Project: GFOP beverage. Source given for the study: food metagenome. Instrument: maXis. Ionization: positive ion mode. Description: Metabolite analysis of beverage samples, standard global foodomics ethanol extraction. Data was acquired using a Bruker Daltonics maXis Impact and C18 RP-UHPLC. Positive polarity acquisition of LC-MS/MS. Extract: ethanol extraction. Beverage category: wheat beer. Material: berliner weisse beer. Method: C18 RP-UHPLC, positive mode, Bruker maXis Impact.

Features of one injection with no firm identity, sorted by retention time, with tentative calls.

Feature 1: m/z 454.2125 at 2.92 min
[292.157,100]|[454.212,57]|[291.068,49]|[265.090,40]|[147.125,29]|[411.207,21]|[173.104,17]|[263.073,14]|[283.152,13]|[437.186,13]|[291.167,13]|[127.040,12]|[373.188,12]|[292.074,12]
Losses from the precursor: NH3 to 437.186, HNCO to 411.207, C6H10O5 to 292.157. Small ions: 147.125 C5H15N4O+. Candidate ion formulas, none certain: C20H32N5O5S+ (score 0.12, explains 89%). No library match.

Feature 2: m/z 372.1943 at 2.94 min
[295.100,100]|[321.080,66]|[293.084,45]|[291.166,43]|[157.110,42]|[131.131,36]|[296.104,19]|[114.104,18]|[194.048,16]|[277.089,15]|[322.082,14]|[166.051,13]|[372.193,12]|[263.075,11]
Tentative composition C16H27N4O6+. The selected precursor is its M+1 isotope peak.

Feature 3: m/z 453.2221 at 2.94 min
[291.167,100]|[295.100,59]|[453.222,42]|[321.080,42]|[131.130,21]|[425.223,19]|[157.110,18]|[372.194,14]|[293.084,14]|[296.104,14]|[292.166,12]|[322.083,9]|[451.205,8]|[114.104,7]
Losses from the precursor: C6H10O5 to 291.167. Small ions: 131.130 C5H15N4+. Formula: undetermined. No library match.

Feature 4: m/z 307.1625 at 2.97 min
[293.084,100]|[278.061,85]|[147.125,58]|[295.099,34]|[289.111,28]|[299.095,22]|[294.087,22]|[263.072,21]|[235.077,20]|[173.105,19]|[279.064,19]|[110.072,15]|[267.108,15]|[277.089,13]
Reads as metal adduct ion.

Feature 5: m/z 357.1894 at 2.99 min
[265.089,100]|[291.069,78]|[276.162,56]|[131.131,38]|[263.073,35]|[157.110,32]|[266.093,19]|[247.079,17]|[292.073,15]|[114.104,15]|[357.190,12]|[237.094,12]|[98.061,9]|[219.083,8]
Small ions: 131.131 C5H15N4+, 98.061 C5H8NO+. Formula: undetermined. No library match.

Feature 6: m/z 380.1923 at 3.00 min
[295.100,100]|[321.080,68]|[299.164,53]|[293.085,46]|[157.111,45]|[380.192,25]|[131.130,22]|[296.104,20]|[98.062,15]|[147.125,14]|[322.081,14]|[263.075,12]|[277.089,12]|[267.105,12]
Small ions: 147.125 C5H15N4O+, 131.130 C5H15N4+. Formula: undetermined. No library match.

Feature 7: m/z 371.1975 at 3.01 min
[129.067,100] (C5H9N2O2+)|[84.046,64] (C4H6NO+)|[132.104,55]|[197.131,52]|[243.137,47]|[195.079,32]|[212.106,28] (C14H14NO+)|[167.084,25]|[86.097,21] (C5H12N+)|[240.102,19] (C15H14NO2+)|[223.075,9]|[242.152,8]|[308.164,7]|[101.073,6] (C4H9N2O+)
C16H27N4O6+; most likely C16H26N4O6 as [M+H]+. No structure assigned.
Candidates for C16H26N4O6 [M+H]+, with the chance of each: 0.09 CC(C)CC(NC(=O)C(CCC(N)=O)NC(=O)C1CCC(=O)N1)C(=O)O (in silico) | 0.03 CCC(C)C(NC(=O)C(CCC(N)=O)NC(=O)C1CCC(=O)N1)C(=O)O (in silico) | 0.88 not listed

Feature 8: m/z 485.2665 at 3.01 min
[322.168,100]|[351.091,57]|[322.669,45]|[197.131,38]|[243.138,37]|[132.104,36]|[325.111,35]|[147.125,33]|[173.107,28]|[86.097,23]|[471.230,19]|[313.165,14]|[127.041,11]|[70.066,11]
Small ions: 147.125 C5H15N4O+, 86.097 C5H12N+, 70.066 C4H8N+. Commonly read as 86.097 (leucine or isoleucine immonium), though other structures fit. Formula: undetermined. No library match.

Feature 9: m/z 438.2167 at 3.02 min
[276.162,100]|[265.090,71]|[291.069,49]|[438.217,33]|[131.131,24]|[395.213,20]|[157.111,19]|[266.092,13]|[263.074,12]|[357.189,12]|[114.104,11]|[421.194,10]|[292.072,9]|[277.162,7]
Losses from the precursor: HNCO to 395.213, C6H10O5 to 276.162. Formula: undetermined. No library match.

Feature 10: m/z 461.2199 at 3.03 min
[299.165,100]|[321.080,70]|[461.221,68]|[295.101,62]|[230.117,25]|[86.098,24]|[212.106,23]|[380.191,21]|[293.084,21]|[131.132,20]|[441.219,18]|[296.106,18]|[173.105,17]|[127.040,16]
Losses from the precursor: C6H10O5 to 299.165. Small ions: 86.098 C5H12N+. Commonly read as 86.098 (leucine or isoleucine immonium), though other structures fit. Formula: undetermined. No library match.

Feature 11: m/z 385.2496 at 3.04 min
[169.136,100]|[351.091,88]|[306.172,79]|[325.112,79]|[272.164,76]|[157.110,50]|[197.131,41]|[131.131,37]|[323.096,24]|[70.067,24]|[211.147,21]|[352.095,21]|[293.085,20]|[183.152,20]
Small ions: 70.067 C4H8N+. Commonly read as 70.067 (proline immonium), though other structures fit. Formula: undetermined. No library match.

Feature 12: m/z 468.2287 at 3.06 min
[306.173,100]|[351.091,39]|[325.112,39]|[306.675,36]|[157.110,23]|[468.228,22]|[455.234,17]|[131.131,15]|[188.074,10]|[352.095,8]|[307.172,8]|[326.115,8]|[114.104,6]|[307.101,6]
Losses from the precursor: C6H10O5 to 306.173. Small ions: 131.131 C5H15N4+. Formula: undetermined. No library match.

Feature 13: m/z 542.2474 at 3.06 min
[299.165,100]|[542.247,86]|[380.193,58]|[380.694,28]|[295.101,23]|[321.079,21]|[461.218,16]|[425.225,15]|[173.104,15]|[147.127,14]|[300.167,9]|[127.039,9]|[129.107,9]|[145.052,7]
Losses from the precursor: C6H10O5 to 380.193. Formula: undetermined. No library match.

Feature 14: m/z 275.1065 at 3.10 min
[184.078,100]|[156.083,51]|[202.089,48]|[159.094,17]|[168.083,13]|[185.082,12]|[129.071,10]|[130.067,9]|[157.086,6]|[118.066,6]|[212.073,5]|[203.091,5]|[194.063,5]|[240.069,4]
Candidate ion formulas, none certain: C11H19N2O4S+ (score 0.86, explains 97%). Top candidate: [M+H]+ of C11H18N2O4S. Under C11H19N2O4S+: peaks explained: 240.069 C11H14NO3S+, 212.073 C10H14NO2S+, 202.089 C9H16NO2S+, 194.063 C10H12NOS+, 184.078 C9H14NOS+, 168.083 C9H14NS+, 159.094 C7H15N2S+, 156.083 C8H14NS+, 130.067 C6H12NS+, 129.071 C10H9+, 118.066 C8H8N+. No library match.

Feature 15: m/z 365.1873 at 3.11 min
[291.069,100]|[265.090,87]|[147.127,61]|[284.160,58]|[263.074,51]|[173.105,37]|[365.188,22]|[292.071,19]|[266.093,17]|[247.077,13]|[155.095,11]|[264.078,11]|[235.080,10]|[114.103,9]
Formula: undetermined. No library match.

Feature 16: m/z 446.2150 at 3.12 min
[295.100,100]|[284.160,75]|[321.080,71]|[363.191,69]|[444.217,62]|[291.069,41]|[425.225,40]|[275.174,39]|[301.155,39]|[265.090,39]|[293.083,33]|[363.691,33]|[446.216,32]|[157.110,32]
Losses from the precursor: C6H10O5 to 284.160. Formula: undetermined. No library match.

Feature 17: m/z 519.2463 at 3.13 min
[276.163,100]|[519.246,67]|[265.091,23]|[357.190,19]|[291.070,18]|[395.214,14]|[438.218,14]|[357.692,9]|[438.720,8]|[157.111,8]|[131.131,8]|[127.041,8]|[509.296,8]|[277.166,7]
Losses from the precursor: C6H10O5 to 357.190. Formula: undetermined. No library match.

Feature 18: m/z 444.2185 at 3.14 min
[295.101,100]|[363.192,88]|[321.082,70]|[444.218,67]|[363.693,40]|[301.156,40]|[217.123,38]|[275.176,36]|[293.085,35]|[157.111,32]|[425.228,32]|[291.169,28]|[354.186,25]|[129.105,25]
Formula: undetermined. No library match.

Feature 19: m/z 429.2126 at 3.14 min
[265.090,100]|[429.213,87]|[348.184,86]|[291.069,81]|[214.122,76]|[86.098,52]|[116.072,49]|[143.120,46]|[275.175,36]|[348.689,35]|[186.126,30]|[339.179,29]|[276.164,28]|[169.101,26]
Small ions: 86.098 C5H12N+. Commonly read as 86.098 (leucine or isoleucine immonium), though other structures fit. Formula: undetermined. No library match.

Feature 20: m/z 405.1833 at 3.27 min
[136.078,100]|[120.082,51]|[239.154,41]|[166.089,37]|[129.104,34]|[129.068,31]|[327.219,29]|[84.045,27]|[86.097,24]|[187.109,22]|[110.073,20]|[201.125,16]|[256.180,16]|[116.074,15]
Small ions: 120.082 C8H10N+, 86.097 C5H12N+, 84.045 C4H6NO+. Commonly read as 120.082 (phenylalanine immonium), 86.097 (leucine or isoleucine immonium), 84.045 (glutamate or glutamine fragment), though other structures fit. Candidate ion formulas, none certain: C21H29N2O4S+ (score 0.14, explains 77%). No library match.

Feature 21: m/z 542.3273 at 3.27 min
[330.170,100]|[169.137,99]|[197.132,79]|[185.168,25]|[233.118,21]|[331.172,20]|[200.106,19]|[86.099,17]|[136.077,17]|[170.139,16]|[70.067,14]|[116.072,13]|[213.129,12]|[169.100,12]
Small ions: 116.072 C5H10NO2+. Formula: undetermined. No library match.

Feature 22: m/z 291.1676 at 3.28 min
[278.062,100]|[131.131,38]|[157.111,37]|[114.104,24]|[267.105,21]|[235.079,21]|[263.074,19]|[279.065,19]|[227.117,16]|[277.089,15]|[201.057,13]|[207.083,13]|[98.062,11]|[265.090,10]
Small ions: 98.062 C5H8NO+. Formula: undetermined. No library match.

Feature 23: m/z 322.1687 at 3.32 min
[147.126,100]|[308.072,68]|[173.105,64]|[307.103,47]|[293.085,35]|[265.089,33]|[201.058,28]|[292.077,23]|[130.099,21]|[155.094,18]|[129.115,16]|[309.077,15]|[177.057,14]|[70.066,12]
Small ions: 70.066 C4H8N+. Formula: undetermined. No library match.

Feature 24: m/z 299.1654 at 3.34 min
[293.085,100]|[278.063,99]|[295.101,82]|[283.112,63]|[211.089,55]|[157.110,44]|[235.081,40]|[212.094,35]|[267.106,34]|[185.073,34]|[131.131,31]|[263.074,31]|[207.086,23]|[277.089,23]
Small ions: 131.131 C5H15N4+. Formula: undetermined. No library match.

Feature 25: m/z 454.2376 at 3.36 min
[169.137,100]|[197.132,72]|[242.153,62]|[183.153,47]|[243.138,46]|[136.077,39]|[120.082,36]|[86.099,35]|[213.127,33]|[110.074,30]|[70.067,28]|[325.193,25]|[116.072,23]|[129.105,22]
Losses from the precursor: C5H7NO3 to 325.193. Small ions: 116.072 C5H10NO2+. Formula: undetermined. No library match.

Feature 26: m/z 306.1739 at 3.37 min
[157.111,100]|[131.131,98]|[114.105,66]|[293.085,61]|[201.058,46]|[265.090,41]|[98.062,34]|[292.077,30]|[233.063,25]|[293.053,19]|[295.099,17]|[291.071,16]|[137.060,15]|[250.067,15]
Small ions: 98.062 C5H8NO+. Formula: undetermined. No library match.

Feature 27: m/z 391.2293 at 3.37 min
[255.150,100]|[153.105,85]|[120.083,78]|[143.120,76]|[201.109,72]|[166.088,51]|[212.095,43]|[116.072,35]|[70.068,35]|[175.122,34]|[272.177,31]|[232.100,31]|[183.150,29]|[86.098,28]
Small ions: 116.072 C5H10NO2+. Formula: undetermined. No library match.

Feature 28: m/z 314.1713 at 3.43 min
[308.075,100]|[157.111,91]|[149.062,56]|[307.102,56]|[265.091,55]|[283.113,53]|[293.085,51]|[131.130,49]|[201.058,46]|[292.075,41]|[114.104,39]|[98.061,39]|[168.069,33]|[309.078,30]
Tentative composition C14H24N3O5+. This spectrum alone may not be enough to confirm it. Some main peaks are unassigned, so the spectrum may be mixed.

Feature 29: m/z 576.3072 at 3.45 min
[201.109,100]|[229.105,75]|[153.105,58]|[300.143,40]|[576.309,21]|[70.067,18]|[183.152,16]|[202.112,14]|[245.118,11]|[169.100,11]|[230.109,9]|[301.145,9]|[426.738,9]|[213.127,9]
Small ions: 70.067 C4H8N+. Commonly read as 70.067 (proline immonium), though other structures fit. Candidate ion formulas, none certain: C29H48NNaO7P+ (score 0.11, explains 85%). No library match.
